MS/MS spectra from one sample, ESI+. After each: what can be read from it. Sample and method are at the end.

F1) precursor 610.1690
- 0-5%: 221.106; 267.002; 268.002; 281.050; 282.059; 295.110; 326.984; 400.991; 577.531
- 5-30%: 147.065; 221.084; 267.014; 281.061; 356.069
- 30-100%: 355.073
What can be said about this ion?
Likely siloxane background ion. This scan alone may not settle the call. Estimated probability 0.93. Retention time: 957 s.

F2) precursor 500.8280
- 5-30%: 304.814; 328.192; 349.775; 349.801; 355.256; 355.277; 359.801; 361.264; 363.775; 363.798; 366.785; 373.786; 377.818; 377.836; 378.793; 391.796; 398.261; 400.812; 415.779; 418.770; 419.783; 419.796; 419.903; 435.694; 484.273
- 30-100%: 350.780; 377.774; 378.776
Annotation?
Likely inorganic or metal-containing ion. Estimated probability 0.65. Retention time: 994 s.

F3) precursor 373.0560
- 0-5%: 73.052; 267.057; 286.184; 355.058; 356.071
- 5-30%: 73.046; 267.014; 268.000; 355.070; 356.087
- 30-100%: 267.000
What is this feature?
Likely siloxane background ion. Estimated probability 0.95. Retention time: 949 s.

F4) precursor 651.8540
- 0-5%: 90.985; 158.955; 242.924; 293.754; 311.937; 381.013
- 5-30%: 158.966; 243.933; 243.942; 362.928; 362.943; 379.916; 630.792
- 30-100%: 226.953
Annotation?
Likely inorganic or metal-containing ion. Estimated probability 0.65. Retention time: 992 s.

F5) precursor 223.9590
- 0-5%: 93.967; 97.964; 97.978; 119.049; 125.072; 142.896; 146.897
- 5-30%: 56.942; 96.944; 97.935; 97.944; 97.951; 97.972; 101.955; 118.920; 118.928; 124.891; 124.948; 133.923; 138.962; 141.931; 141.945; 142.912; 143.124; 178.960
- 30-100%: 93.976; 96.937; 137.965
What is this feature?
Likely inorganic or metal-containing ion. This scan alone may not settle the call. Estimated probability 0.61. Retention time: 1017 s.

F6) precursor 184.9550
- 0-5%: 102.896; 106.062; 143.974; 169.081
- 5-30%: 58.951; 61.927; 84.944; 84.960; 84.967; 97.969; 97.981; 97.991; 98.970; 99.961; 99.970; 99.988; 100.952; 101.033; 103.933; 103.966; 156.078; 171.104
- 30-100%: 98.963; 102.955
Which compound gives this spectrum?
Likely inorganic or metal-containing ion. Estimated probability 0.65. Retention time: 994 s.

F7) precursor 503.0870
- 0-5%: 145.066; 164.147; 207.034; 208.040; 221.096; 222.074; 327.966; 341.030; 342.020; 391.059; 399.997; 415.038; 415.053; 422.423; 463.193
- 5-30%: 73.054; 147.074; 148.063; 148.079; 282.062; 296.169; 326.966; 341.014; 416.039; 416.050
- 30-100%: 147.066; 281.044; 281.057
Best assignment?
Likely siloxane background ion. This scan alone may not settle the call. Estimated probability 0.93. Retention time: 876 s.

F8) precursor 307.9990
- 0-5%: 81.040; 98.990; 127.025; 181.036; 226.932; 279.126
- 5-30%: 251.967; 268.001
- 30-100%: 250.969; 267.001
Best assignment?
Likely siloxane background ion. Estimated probability 0.95. Retention time: 947 s.

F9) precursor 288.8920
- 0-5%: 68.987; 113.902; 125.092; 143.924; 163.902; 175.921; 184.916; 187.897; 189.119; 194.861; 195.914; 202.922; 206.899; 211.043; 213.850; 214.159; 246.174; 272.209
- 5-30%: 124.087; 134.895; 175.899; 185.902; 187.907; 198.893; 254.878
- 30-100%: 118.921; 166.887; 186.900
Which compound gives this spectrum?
Likely inorganic or metal-containing ion. Estimated probability 0.80. Retention time: 993 s.

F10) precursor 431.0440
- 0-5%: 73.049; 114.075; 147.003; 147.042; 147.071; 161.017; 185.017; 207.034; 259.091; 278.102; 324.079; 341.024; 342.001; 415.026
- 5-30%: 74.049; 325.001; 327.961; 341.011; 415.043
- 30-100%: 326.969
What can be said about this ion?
Likely inorganic or metal-containing ion. This scan alone may not settle the call. Estimated probability 0.62. Retention time: 877 s.

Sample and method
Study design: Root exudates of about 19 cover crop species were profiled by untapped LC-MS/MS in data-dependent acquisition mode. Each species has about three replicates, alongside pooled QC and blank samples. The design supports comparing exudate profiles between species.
Run details: run type: blank
Data set: CoverCrop RootExudates LCMS/MS DDA
